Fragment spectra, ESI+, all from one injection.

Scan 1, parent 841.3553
85.0305 9
97.0297 8
113.0604 14 C6H9O2+
127.0403 6
143.0705 64 C7H11O3+
144.0742 6
145.0472 3
155.0698 3
163.0621 4
167.0737 3
179.0951 2
185.0808 24 C9H13O4+
186.0850 6
203.0915 59 C9H15O5+
204.0938 6
221.1025 100 C9H17O6+
222.1042 9
223.1049 4
279.1441 68 C12H23O7+
280.1469 5
347.1357 2
383.1570 38
384.1553 11 C22H24O6+•
401.1640 5 C15H29O12+
441.1954 28 C18H33O12+
442.2010 3
643.2433 4
661.2990 3
Assignment: C33H61O24+; most likely C33H60O24 as [M+H]+. No structure assigned. (p = 0.77). RT 128 s.

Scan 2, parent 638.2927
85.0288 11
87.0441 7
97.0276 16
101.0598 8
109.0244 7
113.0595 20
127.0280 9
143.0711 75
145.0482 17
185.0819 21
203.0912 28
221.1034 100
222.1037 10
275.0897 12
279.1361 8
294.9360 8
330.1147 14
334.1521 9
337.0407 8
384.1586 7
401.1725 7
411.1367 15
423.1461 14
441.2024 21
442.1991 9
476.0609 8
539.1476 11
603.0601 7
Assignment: Small ions: 101.0598 C5H9O2+, 87.0441 C4H7O2+, 85.0288 C4H5O2+. RT 105 s.

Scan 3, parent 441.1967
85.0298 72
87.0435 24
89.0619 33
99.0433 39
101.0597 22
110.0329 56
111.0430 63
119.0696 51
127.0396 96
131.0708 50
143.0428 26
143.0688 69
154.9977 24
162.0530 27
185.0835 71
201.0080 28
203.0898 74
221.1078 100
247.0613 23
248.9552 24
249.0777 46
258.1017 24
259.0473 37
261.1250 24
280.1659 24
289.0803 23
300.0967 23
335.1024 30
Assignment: Ion formula probably C18H33O12+. A better scan would help confirm this. RT 127 s.

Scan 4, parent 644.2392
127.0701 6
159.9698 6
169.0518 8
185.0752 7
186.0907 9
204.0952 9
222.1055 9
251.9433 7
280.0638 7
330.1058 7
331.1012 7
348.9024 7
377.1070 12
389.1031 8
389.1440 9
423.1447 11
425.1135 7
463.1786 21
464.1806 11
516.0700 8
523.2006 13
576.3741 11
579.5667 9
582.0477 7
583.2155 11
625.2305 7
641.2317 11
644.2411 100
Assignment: Not annotated. RT 118 s.

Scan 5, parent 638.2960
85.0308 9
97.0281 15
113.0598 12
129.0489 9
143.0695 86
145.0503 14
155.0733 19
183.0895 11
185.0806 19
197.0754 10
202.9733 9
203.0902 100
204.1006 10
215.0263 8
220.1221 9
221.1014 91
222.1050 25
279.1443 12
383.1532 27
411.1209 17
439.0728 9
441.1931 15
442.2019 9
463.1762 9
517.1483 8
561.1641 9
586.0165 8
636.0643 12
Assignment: Small ions: 113.0598 C6H9O2+. RT 107 s.

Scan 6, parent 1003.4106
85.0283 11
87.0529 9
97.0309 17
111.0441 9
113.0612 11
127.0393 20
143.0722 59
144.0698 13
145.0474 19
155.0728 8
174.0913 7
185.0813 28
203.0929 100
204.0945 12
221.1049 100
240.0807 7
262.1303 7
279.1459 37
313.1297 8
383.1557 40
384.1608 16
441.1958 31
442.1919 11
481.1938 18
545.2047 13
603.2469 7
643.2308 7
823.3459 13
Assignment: Neutral losses: C6H12O6 to 823.3459. Small ions: 127.0393 C6H7O3+, 111.0441 C6H7O2+, 85.0283 C4H5O2+. RT 123 s.

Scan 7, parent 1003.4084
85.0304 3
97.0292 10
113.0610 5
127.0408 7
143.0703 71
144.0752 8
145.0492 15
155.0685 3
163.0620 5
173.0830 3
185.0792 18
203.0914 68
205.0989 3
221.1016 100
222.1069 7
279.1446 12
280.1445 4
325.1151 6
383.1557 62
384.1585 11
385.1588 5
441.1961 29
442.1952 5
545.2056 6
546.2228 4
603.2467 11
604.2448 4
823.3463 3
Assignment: Small ions: 143.0703 C7H11O3+, 97.0292 C5H5O2+. RT 126 s.

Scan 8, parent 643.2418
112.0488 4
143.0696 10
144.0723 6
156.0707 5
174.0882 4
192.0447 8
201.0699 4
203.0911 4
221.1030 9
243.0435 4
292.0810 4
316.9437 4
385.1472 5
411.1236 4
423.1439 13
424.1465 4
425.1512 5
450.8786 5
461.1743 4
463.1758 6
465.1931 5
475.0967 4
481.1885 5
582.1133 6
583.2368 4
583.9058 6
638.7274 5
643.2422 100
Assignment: Neutral losses: C6H10O5 to 481.1885, C6H12O6 to 463.1758. RT 103 s.

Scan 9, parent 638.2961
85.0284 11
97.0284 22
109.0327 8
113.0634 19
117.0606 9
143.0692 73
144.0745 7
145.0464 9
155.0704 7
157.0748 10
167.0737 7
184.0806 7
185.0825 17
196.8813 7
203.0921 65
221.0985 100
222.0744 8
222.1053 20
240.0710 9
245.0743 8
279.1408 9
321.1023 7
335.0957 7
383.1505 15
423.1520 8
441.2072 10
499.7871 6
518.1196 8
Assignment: Small ions: 155.0704 C8H11O3+, 85.0284 C4H5O2+. RT 109 s.

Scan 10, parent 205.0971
90.9735 7
109.0677 7
118.0675 5
130.0645 5 C9H8N+ indolylmethyl (quinolinium)
132.0787 21
133.0975 6
134.0271 9
143.0732 15 C10H9N+•
144.0834 8
146.0621 31
148.0738 5
149.1323 7
155.0639 10
158.9934 3
159.0909 24 C10H11N2+ tryptophan immonium
160.0903 8
170.0591 9 C11H8NO+
171.0636 6
182.0567 4
188.0308 5
188.0700 100 C11H10NO2+
189.0741 12
205.0977 10 C11H13N2O2+ (precursor)
Assignment: [M+H]+ of C11H12N2O2, probably Tryptophan, NC(Cc1c[nH]c2ccccc12)C(=O)O. A better scan would help confirm this. (p = 0.87). RT 124 s.
Candidates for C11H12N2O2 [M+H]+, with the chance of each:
Tryptophan, NC(Cc1c[nH]c2ccccc12)C(=O)O, p=0.87
not listed, p=0.13

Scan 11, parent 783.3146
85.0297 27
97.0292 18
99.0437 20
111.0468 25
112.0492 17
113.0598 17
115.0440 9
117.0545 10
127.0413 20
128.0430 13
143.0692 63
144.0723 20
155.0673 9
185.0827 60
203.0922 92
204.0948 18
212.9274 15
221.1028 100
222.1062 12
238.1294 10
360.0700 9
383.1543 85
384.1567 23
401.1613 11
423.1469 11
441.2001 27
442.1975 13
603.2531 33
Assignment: Neutral losses: C6H12O6 to 603.2531. Small ions: 117.0545 C5H9O3+, 113.0598 C6H9O2+, 97.0292 C5H5O2+. RT 127 s.

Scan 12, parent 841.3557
85.0277 4
97.0278 13 C5H5O2+
113.0579 13
117.0549 5 C5H9O3+
127.0383 6 C6H7O3+
127.0751 4 C7H11O2+
143.0694 100 C7H11O3+
144.0762 5
145.0489 3
155.0710 10 C8H11O3+
172.9650 3
173.0856 5
185.0812 37 C9H13O4+
186.0893 3
203.0919 71 C9H15O5+
204.0955 3
216.9819 4
221.1032 72
222.1061 9
261.1273 3
279.1434 62 C12H23O7+
280.1494 9
325.1144 4
383.1524 28 C15H27O11+
384.1578 5
441.1962 14 C18H33O12+
499.2415 4
545.2123 5
Assignment: C33H61O24+; most likely C33H60O24 as [M+H]+. No structure assigned. (p = 0.77). RT 127 s.

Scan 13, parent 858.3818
85.0284 13 C4H5O2+
97.0275 22 C5H5O2+
103.0377 6
113.0589 20 C6H9O2+
141.0623 6
143.0706 74 C7H11O3+
144.0752 9
145.0477 6
157.0860 6 C8H13O3+
185.0811 37 C9H13O4+
186.0825 8
203.0919 82 C9H15O5+
204.0978 9
221.1028 100 C9H17O6+
222.1019 7
261.1065 6
279.1434 30 C12H23O7+
280.1462 15
325.1115 8 C12H21O10+
383.1550 22 C15H27O11+
384.1594 13 C25H22NO3+
441.1994 31 C21H31NO9+•
463.1814 6 C20H31O12+
521.1827 6
539.1678 13
545.2077 13 C21H37O16+
563.2136 8 C21H39O17+
661.2897 7 C27H49O18+
Assignment: Ion formula probably C33H64NO24+. Another ion of the same compound would help confirm this. (p = 0.70). RT 128 s.

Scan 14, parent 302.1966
84.0820 4
85.0302 8
86.0972 3 C5H12N+
102.0914 34 C5H12NO+
103.0959 3
111.0448 2 C6H7O2+
113.0463 2
121.0814 2
123.1169 23 C9H15+
124.1262 3
128.1065 4 C7H14NO+
131.0722 3 C9H9N+•
137.0990 3
141.0517 3
143.0645 5
145.0491 3 C6H9O4+
159.1095 6
187.1093 6
203.0956 4
203.1412 3
213.1624 4
214.1725 2
221.0939 2
231.0773 3
231.2067 3
240.8812 3
300.1872 2
302.1952 100 C15H28NO5+ (precursor)
Assignment: Ion formula probably C15H28NO5+. (p = 0.63). RT 128 s.
Candidates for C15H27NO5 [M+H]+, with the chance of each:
CC1(C)CC(OC(=O)CCC(=O)O)CC(C)(C)N1CCO, p=0.20
CCON1C(C)(C)CC(OC(=O)CCC(=O)O)CC1(C)C, p=0.04
not listed, p=0.76

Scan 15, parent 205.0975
110.0707 4
117.0568 3
118.0695 6
127.0218 4
130.0706 5
130.1047 4
132.0781 7
133.0877 5
135.1135 4
142.0702 8
143.0744 6
144.0812 9 C10H10N+
146.0596 39 C9H8NO+
147.0638 4
147.0827 2
149.1316 4
155.9739 3
159.0707 4
159.0990 5
163.9343 4
170.0624 10
181.9971 3
188.0282 2
188.0699 100 C11H10NO2+
205.0983 20 C11H13N2O2+ (precursor)
Assignment: [M+H]+ of C11H12N2O2, probably Tryptophan, NC(Cc1c[nH]c2ccccc12)C(=O)O. A better scan would help confirm this. (p = 0.75). RT 123 s.
Candidates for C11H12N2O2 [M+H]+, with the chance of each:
Tryptophan, NC(Cc1c[nH]c2ccccc12)C(=O)O, p=0.75
2-(1H-indol-3-ylmethylamino)acetic acid, O=C(O)CNCc1c[nH]c2ccccc12, p=0.03
not listed, p=0.22

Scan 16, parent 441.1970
75.0458 10
82.0787 13
85.0284 100 C4H5O2+
86.0334 14
97.0200 11
98.0338 9
103.0640 9
111.0436 41 C6H7O2+
113.0625 9
117.0588 10
124.0287 11
127.0394 43 C6H7O3+
131.0704 13 C6H11O3+
143.0677 15
145.0485 10 C6H9O4+
163.0581 11
167.0766 19
185.0808 51 C9H13O4+
189.0004 9
220.0664 17
221.1015 18 C9H17O6+
248.0213 9
260.0624 11
278.0598 9
289.0647 10
335.0967 9
387.0699 11
405.1838 9
Assignment: Ion formula probably C18H33O12+. (p = 0.62). RT 127 s.

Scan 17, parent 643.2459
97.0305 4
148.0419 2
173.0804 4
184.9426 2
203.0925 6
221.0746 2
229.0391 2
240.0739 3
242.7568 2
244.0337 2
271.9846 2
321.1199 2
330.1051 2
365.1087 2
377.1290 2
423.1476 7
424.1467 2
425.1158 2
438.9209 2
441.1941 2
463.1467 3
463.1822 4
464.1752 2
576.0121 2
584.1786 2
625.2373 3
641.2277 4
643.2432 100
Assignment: Neutral losses: C6H12O6 to 463.1822. Tentative formulas, best first: C36H39N2O7S+ 0.20. RT 119 s.

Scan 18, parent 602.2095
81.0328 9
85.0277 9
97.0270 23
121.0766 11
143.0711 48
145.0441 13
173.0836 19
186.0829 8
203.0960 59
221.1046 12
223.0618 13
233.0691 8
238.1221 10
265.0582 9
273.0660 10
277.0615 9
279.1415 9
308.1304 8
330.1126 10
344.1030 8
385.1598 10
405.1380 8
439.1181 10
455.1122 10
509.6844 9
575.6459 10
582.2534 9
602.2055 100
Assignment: Ion formula probably C26H36NO15+. A better scan would help confirm this. RT 120 s.

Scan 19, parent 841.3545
85.0274 12 C4H5O2+
97.0294 27
113.0600 18 C6H9O2+
117.0552 8 C5H9O3+
127.0376 11
128.0419 9
139.0775 7
143.0709 94 C7H11O3+
144.0739 18
145.0500 10 C6H9O4+
155.0712 22
185.0806 100 C9H13O4+
186.0851 17
203.0899 75 C9H15O5+
204.0951 26
221.1027 90 C9H17O6+
243.1230 9 C12H19O5+
261.1391 7
262.1404 7
279.1445 96 C12H23O7+
280.1474 18
347.1296 11
383.1525 27 C15H27O11+
384.1588 11
441.1937 32 C18H33O12+
539.1812 6 C18H35O18+
601.3264 7
635.1862 7 C19H39O23+
Assignment: C33H61O24+; most likely C33H60O24 as [M+H]+. No structure assigned. (p = 0.76). RT 126 s.

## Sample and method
Sample origin: Homo sapiens
MS platform: maXis
Study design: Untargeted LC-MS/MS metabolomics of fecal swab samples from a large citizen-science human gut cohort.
Material: feces
Clinical group: healthy
Extract: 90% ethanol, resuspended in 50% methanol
Data set: AmericanGut3K dataset
MassIVE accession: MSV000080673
